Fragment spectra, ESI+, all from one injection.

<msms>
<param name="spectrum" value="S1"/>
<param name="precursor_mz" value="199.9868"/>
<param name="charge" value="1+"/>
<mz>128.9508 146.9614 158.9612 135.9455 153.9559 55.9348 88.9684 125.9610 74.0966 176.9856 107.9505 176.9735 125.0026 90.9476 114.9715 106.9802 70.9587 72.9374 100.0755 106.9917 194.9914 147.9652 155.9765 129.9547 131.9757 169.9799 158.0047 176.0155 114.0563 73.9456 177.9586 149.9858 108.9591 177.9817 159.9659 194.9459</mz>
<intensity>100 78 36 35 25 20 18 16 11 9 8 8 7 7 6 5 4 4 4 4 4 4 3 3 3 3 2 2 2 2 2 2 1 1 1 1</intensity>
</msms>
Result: Reads as inorganic or metal-containing ion. Eluted at 2.1 min.

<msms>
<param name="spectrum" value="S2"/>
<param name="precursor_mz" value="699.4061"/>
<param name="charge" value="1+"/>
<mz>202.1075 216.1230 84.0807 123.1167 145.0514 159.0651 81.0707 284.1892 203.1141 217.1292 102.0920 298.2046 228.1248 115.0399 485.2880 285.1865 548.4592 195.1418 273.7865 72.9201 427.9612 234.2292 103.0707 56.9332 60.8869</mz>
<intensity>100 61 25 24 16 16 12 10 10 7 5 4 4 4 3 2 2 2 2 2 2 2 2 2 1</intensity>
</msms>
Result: Fragments with one fitting formula: 123.1167 C9H15+, 84.0807 C5H10N+, 81.0707 C6H9+. No formula scored well. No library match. Eluted at 2.2 min.

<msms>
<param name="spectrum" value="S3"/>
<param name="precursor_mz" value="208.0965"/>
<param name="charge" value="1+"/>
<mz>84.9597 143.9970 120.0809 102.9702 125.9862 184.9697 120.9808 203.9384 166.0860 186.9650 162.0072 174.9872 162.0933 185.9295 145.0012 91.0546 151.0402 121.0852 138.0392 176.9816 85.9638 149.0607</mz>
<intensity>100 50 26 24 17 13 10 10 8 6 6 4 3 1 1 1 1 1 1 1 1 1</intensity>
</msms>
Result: Ion formula C11H14NO3+; adduct and structure open. This scan alone may not settle the call. Some main peaks are unassigned, so the spectrum may be mixed. Eluted at 2.2 min.

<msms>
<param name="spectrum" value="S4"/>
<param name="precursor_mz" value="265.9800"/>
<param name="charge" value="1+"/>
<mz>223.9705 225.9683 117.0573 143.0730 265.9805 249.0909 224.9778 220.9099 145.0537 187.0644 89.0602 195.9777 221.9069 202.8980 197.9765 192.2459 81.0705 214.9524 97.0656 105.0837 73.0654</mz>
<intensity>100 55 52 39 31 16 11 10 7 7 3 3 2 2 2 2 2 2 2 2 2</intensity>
<assignment>"C9H7BrNO+ (C2H2O lost)" "" "C8H7N+•" "C10H9N+•" "precursor" "" "C9H8BrNO+•" "" "" "" "" "" "" "" "" "" "" "" "" "" ""</assignment>
</msms>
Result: Ion formula probably C11H9BrNO2+. Eluted at 2.1 min.

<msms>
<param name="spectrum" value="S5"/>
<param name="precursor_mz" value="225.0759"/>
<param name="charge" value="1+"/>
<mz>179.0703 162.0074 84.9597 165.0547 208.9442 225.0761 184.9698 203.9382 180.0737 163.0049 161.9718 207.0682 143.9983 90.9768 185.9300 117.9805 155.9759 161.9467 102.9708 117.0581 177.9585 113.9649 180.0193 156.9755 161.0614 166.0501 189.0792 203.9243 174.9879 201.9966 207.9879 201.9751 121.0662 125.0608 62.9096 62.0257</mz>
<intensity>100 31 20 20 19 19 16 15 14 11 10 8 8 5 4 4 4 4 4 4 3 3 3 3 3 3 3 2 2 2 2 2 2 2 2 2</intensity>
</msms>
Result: C11H13O5+; most likely C11H12O5 as [M+H]+. No structure assigned. Eluted at 2.1 min.

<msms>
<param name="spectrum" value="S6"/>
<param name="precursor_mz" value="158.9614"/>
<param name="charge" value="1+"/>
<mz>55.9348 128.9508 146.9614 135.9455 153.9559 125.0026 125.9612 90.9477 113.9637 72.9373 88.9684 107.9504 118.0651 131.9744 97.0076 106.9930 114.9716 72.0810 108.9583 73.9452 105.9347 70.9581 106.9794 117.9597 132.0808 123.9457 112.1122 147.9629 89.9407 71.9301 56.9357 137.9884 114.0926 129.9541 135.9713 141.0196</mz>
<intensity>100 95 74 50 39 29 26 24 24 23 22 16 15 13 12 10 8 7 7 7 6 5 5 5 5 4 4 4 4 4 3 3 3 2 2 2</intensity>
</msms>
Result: Reads as inorganic or metal-containing ion. Eluted at 2.1 min.

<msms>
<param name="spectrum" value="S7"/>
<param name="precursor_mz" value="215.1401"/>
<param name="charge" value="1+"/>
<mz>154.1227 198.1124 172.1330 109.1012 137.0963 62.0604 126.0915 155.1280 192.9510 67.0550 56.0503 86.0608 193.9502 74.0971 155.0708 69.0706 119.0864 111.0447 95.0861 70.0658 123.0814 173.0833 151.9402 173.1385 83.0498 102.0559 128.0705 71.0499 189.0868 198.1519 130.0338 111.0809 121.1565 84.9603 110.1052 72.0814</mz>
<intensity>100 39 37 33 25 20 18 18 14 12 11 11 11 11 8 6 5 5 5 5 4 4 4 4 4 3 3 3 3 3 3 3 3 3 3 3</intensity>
<assignment>"C9H16NO+ (CH3NO2 lost)" "C10H16NO3+ (NH3 lost)" "C9H18NO2+ (HNCO lost)" "C8H13+" "C9H13O+ (CH6N2O2 lost)" "C2H8NO+" "C7H12NO+ (C3H7NO2 lost)" "" "" "C5H7+" "C3H6N+" "C4H8NO+" "" "C4H12N+" "C8H11O3+ (C2H8N2 lost)" "C5H9+" "C9H11+ (CH8N2O3 lost)" "C6H7O2+" "C7H11+" "C4H8N+" "" "" "" "" "" "" "" "" "" "" "" "" "" "" "" ""</assignment>
</msms>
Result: [M+H]+ of C10H18N2O3, probably Dethiobiotin, CC1NC(=O)NC1CCCCCC(=O)O. Eluted at 2.1 min.
Candidates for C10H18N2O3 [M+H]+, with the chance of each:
  Dethiobiotin, CC1NC(=O)NC1CCCCCC(=O)O: 72%
  none of these: 28%

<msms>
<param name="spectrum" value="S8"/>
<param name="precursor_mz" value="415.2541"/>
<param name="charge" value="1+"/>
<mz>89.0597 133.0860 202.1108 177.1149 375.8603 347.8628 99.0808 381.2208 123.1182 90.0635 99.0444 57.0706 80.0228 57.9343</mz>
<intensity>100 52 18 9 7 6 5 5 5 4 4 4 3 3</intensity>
<assignment>"C4H9O2+ (piece *CCOCCO)" "C6H13O3+ (piece *CCOCCOCCO)" "" "" "" "" "C6H11O+" "" "" "" "C5H7O2+" "" "" ""</assignment>
</msms>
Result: [M+H]+ of C18H38O10, probably Nonaethylene glycol, OCCOCCOCCOCCOCCOCCOCCOCCOCCO. Eluted at 2.1 min.
Candidates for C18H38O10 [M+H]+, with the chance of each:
  Nonaethylene glycol, OCCOCCOCCOCCOCCOCCOCCOCCOCCO: 88%
  none of these: 12%

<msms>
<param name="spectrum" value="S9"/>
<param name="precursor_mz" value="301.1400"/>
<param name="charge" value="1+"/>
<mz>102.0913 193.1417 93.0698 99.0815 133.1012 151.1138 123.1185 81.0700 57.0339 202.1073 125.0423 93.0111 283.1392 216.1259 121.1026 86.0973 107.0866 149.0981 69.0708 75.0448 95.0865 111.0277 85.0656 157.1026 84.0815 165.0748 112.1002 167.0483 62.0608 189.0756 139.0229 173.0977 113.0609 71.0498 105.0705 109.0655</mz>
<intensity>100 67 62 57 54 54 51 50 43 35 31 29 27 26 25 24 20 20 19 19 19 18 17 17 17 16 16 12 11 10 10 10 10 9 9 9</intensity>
<assignment>"C5H12NO+" "" "C7H9+" "" "C10H13+" "" "" "C6H9+" "C3H5O+" "C9H16NO4+ (C4H5NO2 lost)" "" "" "" "" "" "C5H12N+" "" "" "C5H9+" "C3H7O2+" "C7H11+" "" "C5H9O+" "" "C5H10N+" "C6H13O5+" "" "C12H7O+" "C2H8NO+" "C8H13O5+" "C3H7O6+" "" "" "C4H7O+" "C8H9+" "C7H9O+"</assignment>
</msms>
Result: Ion formula probably C13H21N2O6+. This spectrum alone may not be enough to confirm it. Eluted at 2.1 min.

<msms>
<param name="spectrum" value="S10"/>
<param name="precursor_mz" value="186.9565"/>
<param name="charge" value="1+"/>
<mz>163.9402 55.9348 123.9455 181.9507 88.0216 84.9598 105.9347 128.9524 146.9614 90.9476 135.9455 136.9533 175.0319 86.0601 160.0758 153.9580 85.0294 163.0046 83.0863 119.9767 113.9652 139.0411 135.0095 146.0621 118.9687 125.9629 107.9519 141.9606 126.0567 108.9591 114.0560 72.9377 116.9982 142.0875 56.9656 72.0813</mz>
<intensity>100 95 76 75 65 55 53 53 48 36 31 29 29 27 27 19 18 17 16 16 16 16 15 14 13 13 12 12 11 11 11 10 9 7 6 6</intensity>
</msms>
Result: Reads as inorganic or metal-containing ion. Eluted at 2.1 min.

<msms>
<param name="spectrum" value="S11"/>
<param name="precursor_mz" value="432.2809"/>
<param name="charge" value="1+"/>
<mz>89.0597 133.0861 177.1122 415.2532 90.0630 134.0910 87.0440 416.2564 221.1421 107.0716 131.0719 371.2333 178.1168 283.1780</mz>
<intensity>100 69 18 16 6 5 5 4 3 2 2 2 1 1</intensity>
<assignment>"C4H9O2+ (piece *CCOCCO)" "C6H13O3+ (piece *CCOCCOCCO)" "C8H17O4+ (piece *CCOCCOCCOCCO)" "C18H39O10+ (NH3 lost)" "" "" "C4H7O2+" "" "" "" "" "" "" ""</assignment>
</msms>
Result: [M+NH4]+ of C18H38O10, probably Nonaethylene glycol, OCCOCCOCCOCCOCCOCCOCCOCCOCCO. Eluted at 2.1 min.
Candidates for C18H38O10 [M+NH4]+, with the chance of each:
  Nonaethylene glycol, OCCOCCOCCOCCOCCOCCOCCOCCOCCO: 88%
  none of these: 12%

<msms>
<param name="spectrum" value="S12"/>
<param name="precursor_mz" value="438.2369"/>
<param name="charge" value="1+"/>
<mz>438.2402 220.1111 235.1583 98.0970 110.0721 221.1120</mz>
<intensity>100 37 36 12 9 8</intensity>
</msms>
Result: Precursor loses C8H13NO5 to 235.1583. Fragments with one fitting formula: 98.0970 C6H12N+. No formula scored well. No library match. Eluted at 2.1 min.

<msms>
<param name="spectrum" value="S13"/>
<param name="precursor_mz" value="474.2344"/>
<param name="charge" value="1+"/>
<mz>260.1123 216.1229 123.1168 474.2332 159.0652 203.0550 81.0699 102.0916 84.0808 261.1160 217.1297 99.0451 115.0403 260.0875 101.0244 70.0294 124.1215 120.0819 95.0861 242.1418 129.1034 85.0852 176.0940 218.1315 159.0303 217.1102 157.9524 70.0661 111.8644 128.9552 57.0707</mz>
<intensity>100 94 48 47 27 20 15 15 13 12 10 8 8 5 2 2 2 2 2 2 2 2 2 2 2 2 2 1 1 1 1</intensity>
<assignment>"C11H18NO6+" "C10H18NO4+" "C9H15+" "precursor" "C7H11O4+" "C8H11O6+" "C6H9+" "C5H12NO+" "C5H10N+" "" "" "" "" "" "" "" "" "" "" "" "" "" "" "" "" "" "" "" "" "" ""</assignment>
</msms>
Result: Ion formula probably C22H36NO10+. Eluted at 2.2 min.

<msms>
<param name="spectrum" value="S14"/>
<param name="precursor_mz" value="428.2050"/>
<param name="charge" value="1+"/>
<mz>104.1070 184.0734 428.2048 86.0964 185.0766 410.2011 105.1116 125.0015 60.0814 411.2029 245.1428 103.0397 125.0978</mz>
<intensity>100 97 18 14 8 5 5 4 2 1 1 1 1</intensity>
<assignment>"C5H14NO+" "C5H15NO4P+" "precursor" "C5H12N+" "" "" "" "" "" "" "" "" ""</assignment>
</msms>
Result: Probably LPC 9:1;O2, C17H34NO9P, as [M+H]+. Eluted at 2.1 min.

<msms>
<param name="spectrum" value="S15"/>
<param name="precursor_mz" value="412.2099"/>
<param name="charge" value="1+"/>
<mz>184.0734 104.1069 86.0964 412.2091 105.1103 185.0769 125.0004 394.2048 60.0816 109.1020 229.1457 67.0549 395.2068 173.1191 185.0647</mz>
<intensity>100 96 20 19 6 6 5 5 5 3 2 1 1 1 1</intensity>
<assignment>"C5H15NO4P+" "C5H14NO+" "C5H12N+" "precursor" "" "" "C2H6O4P+" "" "C3H10N+" "" "" "" "" "" ""</assignment>
</msms>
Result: A weak lead: LPC 9:1;O, C17H34NO8P, [M+H]+. Eluted at 2.2 min.

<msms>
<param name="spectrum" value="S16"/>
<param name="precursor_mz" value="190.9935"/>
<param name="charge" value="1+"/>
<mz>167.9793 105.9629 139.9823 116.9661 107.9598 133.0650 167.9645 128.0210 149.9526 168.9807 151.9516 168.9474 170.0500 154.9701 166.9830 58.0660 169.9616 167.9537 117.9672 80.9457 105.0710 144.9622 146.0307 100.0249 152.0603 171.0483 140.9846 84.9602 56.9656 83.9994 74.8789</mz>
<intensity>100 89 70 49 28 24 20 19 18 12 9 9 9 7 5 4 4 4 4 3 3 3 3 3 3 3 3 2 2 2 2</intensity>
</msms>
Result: Reads as inorganic or metal-containing ion. Eluted at 2.1 min.

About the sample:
Organism: Homo sapiens
Mass spectrometer: Q Exactive
Preparation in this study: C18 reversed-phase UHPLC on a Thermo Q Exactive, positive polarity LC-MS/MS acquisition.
Method: C18 RP-UHPLC, positive mode, Q Exactive
Material: blood plasma
Dataset: ONR HumanStudy
Repository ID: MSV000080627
